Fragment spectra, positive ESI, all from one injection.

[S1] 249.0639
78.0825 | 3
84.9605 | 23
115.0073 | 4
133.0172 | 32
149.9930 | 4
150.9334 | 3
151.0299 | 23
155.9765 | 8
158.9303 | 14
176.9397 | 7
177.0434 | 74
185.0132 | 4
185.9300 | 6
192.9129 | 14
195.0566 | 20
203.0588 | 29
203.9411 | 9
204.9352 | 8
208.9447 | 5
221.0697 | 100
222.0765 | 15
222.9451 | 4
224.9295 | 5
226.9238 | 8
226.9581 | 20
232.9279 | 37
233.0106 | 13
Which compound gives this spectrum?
Mass differences fit CO to 221.0697, CH2O2 to 203.0588. Retention 40 s.

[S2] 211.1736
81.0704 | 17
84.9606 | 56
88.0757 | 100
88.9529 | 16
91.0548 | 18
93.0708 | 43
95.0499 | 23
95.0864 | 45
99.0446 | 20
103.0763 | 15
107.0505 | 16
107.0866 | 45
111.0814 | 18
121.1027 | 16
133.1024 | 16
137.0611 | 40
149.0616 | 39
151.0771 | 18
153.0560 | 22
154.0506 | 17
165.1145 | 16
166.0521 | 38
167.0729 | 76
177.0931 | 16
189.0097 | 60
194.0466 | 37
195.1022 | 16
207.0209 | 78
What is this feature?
Not annotated. Retention 41 s.

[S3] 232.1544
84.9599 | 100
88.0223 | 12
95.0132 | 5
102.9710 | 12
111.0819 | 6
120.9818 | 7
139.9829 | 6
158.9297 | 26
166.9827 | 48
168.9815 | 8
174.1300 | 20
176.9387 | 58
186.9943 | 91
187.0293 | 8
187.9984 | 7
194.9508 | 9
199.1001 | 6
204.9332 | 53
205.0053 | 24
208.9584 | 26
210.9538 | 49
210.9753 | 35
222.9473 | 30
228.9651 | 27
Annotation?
Reads as inorganic or metal-containing ion. (p = 0.80). Retention 48 s.

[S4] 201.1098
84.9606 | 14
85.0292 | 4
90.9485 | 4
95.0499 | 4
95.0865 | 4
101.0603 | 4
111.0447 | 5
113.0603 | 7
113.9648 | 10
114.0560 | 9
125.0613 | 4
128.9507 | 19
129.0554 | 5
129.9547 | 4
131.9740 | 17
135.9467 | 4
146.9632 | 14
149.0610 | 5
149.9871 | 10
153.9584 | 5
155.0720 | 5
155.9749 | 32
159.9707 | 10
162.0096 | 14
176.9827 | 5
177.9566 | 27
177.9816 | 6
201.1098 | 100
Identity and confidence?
Fragments with one fitting formula: 129.0554 C6H9O3+. Retention 64 s.

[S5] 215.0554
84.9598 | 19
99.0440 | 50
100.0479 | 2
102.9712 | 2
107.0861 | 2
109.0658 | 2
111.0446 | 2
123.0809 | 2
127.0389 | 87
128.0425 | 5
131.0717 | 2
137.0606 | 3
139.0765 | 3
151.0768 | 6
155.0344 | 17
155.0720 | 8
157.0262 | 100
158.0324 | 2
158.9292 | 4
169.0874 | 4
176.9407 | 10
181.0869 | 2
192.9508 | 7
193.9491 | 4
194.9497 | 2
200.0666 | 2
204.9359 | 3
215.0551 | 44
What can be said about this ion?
Likely formula C9H10O6 ([M+H]+, ion C9H11O6+). (p = 0.91). Retention 82 s.
Peak formulas, by exact mass: 99.0440 C5H7O2+; 127.0389 C6H7O3+; 155.0344 C7H7O4+; 215.0551 precursor

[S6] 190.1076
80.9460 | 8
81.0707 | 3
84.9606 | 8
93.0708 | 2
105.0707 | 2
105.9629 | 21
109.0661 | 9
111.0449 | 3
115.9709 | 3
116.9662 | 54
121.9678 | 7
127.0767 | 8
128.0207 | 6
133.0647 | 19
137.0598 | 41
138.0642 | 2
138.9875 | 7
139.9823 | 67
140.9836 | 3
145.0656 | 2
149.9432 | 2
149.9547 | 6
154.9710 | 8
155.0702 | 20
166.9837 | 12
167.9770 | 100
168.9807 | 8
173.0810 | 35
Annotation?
Likely formula C8H12O4 ([M+NH4]+, ion C8H16NO4+). Some main peaks are unassigned, so the spectrum may be mixed. Retention 82 s.

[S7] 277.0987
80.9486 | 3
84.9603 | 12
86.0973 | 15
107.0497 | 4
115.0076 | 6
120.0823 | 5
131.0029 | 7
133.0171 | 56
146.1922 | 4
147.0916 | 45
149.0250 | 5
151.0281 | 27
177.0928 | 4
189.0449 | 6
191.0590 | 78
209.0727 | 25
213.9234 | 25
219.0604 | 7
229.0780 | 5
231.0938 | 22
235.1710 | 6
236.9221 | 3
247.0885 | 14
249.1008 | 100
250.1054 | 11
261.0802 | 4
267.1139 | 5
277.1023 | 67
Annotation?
Mass differences fit CH2O to 247.0885, CH2O2 to 231.0938. Fragments with one fitting formula: 147.0916 C9H11N2+. Retention 101 s.

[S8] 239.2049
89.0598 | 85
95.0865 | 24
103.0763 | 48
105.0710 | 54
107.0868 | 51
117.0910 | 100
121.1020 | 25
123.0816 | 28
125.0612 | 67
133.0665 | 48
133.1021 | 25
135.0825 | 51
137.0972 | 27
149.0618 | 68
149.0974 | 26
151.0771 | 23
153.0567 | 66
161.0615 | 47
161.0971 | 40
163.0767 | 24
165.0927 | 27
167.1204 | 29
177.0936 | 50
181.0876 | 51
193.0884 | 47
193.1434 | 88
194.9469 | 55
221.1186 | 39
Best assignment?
Not annotated. Retention 108 s.

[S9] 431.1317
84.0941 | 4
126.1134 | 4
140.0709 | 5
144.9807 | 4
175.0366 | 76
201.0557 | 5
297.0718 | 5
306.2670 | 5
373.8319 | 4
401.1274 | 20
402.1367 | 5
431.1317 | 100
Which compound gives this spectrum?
Fragments with one fitting formula: 140.0709 C7H10NO2+. Ranked ion formulas (unconfirmed): C18H27N2O6S2+ (60% of fragment height). Retention 111 s.

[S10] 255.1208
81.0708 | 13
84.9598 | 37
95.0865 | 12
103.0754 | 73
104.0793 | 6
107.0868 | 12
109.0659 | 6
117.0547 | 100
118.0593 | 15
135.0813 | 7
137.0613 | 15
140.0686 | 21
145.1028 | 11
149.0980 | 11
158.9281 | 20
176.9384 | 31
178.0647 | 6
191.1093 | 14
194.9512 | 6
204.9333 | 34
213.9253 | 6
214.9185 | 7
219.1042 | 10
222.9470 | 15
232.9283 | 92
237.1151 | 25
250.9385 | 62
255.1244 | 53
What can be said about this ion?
Fragments with one fitting formula: 117.0547 C5H9O3+, 103.0754 C5H11O2+. Retention 119 s.

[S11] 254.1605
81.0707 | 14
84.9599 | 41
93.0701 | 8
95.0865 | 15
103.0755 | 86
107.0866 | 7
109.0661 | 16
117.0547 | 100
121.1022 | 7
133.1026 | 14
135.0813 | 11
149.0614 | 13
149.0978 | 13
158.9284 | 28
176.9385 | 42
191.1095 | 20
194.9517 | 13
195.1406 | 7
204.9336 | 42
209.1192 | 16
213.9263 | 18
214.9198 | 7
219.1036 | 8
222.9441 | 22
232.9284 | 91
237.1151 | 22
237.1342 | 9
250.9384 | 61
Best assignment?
Likely formula C10H20O6 ([M+NH4]+, ion C10H24NO6+). Some main peaks are unassigned, so the spectrum may be mixed. Retention 122 s.

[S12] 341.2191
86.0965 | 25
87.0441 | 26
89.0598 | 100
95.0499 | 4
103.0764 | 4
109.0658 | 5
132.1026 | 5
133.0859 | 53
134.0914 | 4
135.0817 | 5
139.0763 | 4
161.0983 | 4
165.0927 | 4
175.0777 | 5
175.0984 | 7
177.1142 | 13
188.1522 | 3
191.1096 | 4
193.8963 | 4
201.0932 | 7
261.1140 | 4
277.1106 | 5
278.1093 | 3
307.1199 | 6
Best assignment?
Fragments with one fitting formula: 133.0859 C6H13O3+, 89.0598 C4H9O2+, 87.0441 C4H7O2+, 86.0965 C5H12N+. Ranked ion formulas (unconfirmed): C16H29N4O4+ (59% of fragment height). Retention 122 s.

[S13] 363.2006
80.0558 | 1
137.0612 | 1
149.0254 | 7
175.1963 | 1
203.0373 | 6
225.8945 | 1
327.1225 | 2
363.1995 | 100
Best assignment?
The ion is C15H32NaO8+. Another ion of the same compound would help confirm this. Retention 122 s.

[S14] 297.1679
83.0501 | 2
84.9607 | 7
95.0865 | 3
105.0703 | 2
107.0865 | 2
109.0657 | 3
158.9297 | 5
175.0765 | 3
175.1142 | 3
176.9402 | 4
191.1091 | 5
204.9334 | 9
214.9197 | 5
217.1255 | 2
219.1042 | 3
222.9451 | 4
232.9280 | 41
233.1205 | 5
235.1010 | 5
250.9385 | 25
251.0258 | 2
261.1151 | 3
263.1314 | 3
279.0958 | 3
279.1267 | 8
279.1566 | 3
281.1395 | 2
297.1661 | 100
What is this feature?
Reads as inorganic or metal-containing ion. A better scan would help confirm this. (p = 0.78). Retention 125 s.

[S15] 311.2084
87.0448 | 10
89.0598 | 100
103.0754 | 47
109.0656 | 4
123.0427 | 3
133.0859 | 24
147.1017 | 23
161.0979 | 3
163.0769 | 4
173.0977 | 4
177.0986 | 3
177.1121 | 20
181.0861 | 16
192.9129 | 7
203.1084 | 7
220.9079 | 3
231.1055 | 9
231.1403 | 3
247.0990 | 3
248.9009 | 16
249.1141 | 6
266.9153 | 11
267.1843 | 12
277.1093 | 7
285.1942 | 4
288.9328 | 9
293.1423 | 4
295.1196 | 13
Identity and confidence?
Best ion formula, uncertain: C15H27N4O3+. (p = 0.63). Retention 129 s.
Peak formulas, by exact mass: 87.0448 C4H7O2+; 103.0754 C5H11O2+; 147.1017 C7H15O3+; 181.0861 C10H13O3+

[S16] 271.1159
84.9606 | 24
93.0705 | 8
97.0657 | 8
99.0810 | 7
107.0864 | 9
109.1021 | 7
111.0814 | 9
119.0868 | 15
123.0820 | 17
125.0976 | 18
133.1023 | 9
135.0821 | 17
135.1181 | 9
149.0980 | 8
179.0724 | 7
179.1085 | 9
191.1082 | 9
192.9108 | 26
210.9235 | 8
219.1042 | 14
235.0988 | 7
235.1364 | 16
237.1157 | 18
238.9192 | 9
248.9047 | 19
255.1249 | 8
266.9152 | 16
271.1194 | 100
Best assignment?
Reads as inorganic or metal-containing ion. A better scan would help confirm this. (p = 0.78). Retention 134 s.

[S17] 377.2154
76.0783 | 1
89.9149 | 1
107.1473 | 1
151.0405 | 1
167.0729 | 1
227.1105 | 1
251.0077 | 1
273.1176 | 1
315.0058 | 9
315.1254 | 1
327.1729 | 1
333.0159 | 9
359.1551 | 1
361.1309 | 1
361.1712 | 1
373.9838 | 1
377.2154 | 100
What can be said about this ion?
The ion is C16H34NaO8+. Another ion of the same compound would help confirm this. Retention 137 s.

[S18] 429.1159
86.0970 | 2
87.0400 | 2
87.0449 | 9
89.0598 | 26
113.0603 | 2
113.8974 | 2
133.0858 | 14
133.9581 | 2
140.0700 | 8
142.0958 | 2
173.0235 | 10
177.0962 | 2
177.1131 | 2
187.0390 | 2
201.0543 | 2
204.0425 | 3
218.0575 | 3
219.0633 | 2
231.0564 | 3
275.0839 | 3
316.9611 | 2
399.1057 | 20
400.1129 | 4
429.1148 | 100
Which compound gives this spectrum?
Mass differences fit CH2O to 399.1057. Fragments with one fitting formula: 133.0858 C6H13O3+, 113.0603 C6H9O2+, 89.0598 C4H9O2+, 86.0970 C5H12N+. Retention 137 s.

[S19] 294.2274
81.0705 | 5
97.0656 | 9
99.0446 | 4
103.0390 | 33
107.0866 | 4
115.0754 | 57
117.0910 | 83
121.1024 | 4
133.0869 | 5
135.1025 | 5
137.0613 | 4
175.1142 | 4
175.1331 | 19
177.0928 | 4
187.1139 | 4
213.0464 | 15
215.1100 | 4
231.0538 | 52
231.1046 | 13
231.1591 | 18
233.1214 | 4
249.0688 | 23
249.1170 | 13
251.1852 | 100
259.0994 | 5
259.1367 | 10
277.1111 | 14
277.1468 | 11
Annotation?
Fragments with one fitting formula: 117.0910 C6H13O2+, 81.0705 C6H9+. Ranked ion formulas (unconfirmed): C14H32NO5+ (52% of fragment height). Retention 139 s.

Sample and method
Source: Zea mays with Bacillus subtilis
MS platform: Q-Exactive
Study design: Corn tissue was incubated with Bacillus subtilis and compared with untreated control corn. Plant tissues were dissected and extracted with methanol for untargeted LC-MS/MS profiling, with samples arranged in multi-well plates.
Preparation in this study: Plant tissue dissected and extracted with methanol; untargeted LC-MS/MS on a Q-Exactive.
Treatment: Bacillus subtilis inoculation
Extract: methanol
Material: corn plant tissue
Title: Corn-Bacillus Interaction V
